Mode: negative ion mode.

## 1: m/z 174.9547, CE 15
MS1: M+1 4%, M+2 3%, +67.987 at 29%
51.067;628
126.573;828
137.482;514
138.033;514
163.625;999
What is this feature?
Likely inorganic or metal-containing ion. This scan alone may not settle the call. Observed at 3 s.

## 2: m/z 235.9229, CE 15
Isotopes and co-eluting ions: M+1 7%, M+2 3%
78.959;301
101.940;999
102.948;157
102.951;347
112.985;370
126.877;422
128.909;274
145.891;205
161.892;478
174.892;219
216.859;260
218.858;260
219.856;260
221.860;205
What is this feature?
Likely inorganic or metal-containing ion. This scan alone may not settle the call. Observed at 8 s.

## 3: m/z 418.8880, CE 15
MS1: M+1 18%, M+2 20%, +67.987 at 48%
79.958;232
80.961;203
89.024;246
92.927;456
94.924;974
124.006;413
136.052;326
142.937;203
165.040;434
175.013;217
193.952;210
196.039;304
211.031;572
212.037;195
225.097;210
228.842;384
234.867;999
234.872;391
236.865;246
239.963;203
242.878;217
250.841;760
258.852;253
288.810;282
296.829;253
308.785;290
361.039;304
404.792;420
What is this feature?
Likely inorganic or metal-containing ion. This scan alone may not settle the call. Observed at 41 s.

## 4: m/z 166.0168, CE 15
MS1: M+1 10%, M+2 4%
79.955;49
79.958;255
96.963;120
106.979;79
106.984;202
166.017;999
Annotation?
Ion formula probably C4H8NO4S-. This scan alone may not settle the call. Observed at 48 s.

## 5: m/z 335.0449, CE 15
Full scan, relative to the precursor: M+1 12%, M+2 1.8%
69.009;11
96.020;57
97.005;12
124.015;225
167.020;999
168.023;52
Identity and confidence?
The ion at 167.020 would be the monomer if this is a proton-bound dimer. Formula candidates: C13H11N4O5S- (100% of fragment height). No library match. Observed at 52 s.

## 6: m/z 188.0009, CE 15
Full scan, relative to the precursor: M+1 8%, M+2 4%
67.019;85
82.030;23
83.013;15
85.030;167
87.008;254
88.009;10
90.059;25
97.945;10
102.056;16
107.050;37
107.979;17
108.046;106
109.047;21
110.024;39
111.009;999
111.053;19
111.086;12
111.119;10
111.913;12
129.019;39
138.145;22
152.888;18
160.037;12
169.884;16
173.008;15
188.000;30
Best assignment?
Ion C6H6NO4S-, likely [M-H]- of C6H7NO4S; structure open. This scan alone may not settle the call. Observed at 62 s.
Candidates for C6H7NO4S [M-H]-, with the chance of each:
  2-aminophenol-4-sulfonic acid, Nc1cc(S(=O)(=O)O)ccc1O (13%)
  other (87%)
Peak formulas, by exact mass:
  67.019 C4H3O- (C2H3NO3S lost)
  85.030 C4H5O2- (C2HNO2S lost)
  87.008 C3H3O3- (C3H3NOS lost)
  108.046 C6H6NO- (SO3 lost)
  111.009 C5H3O3- (CH3NOS lost)
  188.000 C6H6NO4S- (precursor)

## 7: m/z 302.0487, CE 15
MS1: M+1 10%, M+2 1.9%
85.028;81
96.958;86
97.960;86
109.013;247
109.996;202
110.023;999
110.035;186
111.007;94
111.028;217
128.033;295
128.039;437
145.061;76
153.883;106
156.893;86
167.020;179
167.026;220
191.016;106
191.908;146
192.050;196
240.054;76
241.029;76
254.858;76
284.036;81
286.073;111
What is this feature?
The ion is C11H12NO9-. This scan alone may not settle the call. Observed at 64 s.

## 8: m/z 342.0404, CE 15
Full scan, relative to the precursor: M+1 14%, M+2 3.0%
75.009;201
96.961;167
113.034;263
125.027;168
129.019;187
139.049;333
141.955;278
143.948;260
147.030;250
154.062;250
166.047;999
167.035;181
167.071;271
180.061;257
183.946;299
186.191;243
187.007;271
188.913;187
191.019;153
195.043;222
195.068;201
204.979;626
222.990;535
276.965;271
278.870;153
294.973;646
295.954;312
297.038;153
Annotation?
No formula scored well. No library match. Observed at 73 s.

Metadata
Acquired on: Waters SYNAPT G2-S
